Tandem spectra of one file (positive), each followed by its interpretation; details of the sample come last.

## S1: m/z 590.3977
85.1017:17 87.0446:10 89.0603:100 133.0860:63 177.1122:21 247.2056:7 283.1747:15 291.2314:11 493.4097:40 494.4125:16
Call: Low-mass fragments fit 133.0860 C6H13O3+, 89.0603 C4H9O2+, 87.0446 C4H7O2+, 85.1017 C6H13+. No confident formula. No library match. RT = 6.3 min

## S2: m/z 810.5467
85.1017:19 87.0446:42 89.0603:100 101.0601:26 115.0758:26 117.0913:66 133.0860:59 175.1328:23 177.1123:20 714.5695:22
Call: Low-mass fragments fit 133.0860 C6H13O3+, 117.0913 C6H13O2+, 115.0758 C6H11O2+, 101.0601 C5H9O2+, 89.0603 C4H9O2+, 87.0446 C4H7O2+, 85.1017 C6H13+. No confident formula. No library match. RT = 6.3 min

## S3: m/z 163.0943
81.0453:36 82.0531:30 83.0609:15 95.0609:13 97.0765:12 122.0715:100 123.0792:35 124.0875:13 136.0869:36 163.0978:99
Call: Low-mass fragments fit 97.0765 C5H9N2+, 95.0609 C5H7N2+, 83.0609 C4H7N2+, 81.0453 C4H5N2+. No confident formula. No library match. RT = 6.3 min

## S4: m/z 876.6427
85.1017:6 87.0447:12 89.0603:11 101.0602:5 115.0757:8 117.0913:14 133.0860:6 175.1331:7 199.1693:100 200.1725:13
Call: Low-mass fragments fit 133.0860 C6H13O3+, 117.0913 C6H13O2+, 115.0757 C6H11O2+, 101.0602 C5H9O2+, 89.0603 C4H9O2+, 87.0447 C4H7O2+, 85.1017 C6H13+. No confident formula. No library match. RT = 6.2 min

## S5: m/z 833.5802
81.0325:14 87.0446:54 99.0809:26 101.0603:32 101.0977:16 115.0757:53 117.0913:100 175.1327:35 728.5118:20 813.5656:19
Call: Low-mass fragments fit 117.0913 C6H13O2+, 115.0757 C6H11O2+, 101.0603 C5H9O2+, 99.0809 C6H11O+, 87.0446 C4H7O2+. No confident formula. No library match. RT = 7.2 min

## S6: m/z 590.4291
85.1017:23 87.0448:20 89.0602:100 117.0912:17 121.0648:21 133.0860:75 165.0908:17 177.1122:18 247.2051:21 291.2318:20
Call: [M+NH4]+ of C31H56O9; a weak lead is CCCCCCCCCc1ccc(OCCOCCOCCOCCOCCOCCOCCOCCO)cc1 or something close to it. Likely class: Phenol ethers. RT = 6.4 min.
Peak formulas, by exact mass: 85.1017: C6H13+ | 87.0448: C4H7O2+ | 117.0912: C6H13O2+ | 121.0648: C8H9O+ | 165.0908: C10H13O2+ | 247.2051: C17H27O+ | 291.2318: C19H31O2+
Ranked candidates for C31H56O9 [M+NH4]+: 0.30 CCCCCCCCCc1ccc(OCCOCCOCCOCCOCCOCCOCCOCCO)cc1 | 0.20 CCCCCCC(C)(C)c1ccc(OCCOCCOCCOCCOCCOCCOCCOCCO)cc1 | 0.50 not listed

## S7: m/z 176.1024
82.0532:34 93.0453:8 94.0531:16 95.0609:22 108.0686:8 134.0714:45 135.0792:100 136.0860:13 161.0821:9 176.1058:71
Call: No confident formula. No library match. RT = 6.3 min

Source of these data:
Listed for the study as a whole: Homo sapiens, environmental samples
Mass spectrometer: Orbitrap (Q-Exactive)
Study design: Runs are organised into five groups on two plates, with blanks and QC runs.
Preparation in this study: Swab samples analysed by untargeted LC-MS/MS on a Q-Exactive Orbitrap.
Sample metadata: material: swab
